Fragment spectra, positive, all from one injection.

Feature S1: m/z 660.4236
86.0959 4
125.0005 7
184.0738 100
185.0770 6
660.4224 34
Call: Best ion formula, uncertain: C34H63NO9P+. A better scan would help confirm this. Observed at 9.1 min.
Peak formulas, by exact mass: 660.4224 C34H63NO9P+ (precursor) | 184.0738 C5H15NO4P+ | 125.0005 C2H6O4P+ | 86.0959 C5H12N+

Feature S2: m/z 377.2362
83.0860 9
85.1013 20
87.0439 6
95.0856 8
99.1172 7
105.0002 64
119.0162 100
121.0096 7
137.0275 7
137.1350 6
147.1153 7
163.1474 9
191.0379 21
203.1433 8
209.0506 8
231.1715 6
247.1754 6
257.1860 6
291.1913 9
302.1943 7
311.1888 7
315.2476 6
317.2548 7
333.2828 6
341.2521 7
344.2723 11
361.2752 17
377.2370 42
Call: Best ion formula, uncertain: C19H37O5S+. Observed at 9.0 min.
Peak formulas, by exact mass: 377.2370 C19H37O5S+ (precursor) | 311.1888 C14H31O5S+ (C5H6 lost) | 203.1433 C14H19O+ (C5H18O4S lost) | 191.0379 C7H11O4S+ (C12H26O lost) | 163.1474 C12H19+ | 137.0275 C4H9O3S+ | 119.0162 C4H7O2S+ | 105.0002 C3H5O2S+ | 99.1172 C7H15+ | 95.0856 C7H11+ | 87.0439 C4H7O2+ | 85.1013 C6H13+ | 83.0860 C6H11+

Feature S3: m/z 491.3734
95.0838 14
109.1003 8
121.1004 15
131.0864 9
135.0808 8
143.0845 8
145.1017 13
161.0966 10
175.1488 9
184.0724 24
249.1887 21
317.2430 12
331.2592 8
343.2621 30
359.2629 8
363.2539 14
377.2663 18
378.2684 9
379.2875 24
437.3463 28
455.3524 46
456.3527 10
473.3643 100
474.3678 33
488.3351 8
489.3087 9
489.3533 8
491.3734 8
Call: Composition C30H51O5+; not identified further. A better scan would help confirm this. Observed at 9.0 min.
Peak formulas, by exact mass: 491.3734 C30H51O5+ (precursor) | 473.3643 C30H49O4+ (H2O lost) | 455.3524 C30H47O3+ (2 H2O lost) | 363.2539 C22H35O4+ (C8H16O lost) | 343.2621 C23H35O2+ (C7H16O3 lost) | 184.0724 C9H12O4+• | 175.1488 C13H19+ | 161.0966 C11H13O+ | 145.1017 C11H13+ | 135.0808 C9H11O+ | 131.0864 C10H11+ | 121.1004 C9H13+ | 109.1003 C8H13+

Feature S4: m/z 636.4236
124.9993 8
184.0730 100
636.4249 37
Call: Ion C32H63NO9P+, likely [M+H]+ of C32H62NO9P; structure open. Class: Glycerophospholipids. Observed at 9.1 min.
Peak formulas, by exact mass: 636.4249 C32H63NO9P+ (precursor) | 184.0730 C5H15NO4P+ | 124.9993 C2H6O4P+

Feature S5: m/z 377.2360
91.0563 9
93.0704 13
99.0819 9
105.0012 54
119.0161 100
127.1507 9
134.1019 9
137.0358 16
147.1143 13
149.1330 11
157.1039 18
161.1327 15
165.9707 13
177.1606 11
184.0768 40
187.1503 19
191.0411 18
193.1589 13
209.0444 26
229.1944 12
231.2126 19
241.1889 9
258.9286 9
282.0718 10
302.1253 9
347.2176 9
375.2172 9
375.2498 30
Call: Small ions: 161.1327 C12H17+, 149.1330 C11H17+, 93.0704 C7H9+. Formula: undetermined. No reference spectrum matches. Observed at 9.1 min.

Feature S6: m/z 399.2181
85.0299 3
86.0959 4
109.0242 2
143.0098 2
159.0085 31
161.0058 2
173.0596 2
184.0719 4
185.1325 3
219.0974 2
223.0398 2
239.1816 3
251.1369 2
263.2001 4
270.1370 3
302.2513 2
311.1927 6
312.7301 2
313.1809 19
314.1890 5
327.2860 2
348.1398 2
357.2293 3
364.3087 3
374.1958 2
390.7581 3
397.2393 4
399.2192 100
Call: Small ions: 86.0959 C5H12N+. Formula: undetermined. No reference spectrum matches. Observed at 9.0 min.

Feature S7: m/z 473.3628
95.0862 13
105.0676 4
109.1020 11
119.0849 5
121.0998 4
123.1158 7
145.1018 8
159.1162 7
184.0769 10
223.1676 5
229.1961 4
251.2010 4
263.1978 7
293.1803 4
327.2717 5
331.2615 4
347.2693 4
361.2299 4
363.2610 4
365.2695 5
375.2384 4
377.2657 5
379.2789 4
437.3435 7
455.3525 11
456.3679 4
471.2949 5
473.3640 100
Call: Losses from the precursor: H2O to 455.3525. Small ions: 145.1018 C11H13+, 95.0862 C7H11+. Formula: undetermined. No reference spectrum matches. Observed at 9.0 min.

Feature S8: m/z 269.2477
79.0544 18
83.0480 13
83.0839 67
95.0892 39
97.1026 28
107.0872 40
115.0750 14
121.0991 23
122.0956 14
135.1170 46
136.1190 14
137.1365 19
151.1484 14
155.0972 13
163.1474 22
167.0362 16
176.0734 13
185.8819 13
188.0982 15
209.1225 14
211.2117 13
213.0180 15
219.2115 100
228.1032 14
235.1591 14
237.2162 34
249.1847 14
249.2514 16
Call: Ion C17H33O2+, likely [M+H]+ of C17H32O2; structure open. Some main peaks are unassigned, so the spectrum may be mixed. Observed at 9.1 min.

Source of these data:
Sample origin: Homo sapiens
Instrument: maXis 4G
Preparation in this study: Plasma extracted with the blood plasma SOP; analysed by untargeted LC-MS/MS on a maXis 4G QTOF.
Material: blood plasma
Clinical group: healthy
Study: Nobel twin study blood plasma
Repository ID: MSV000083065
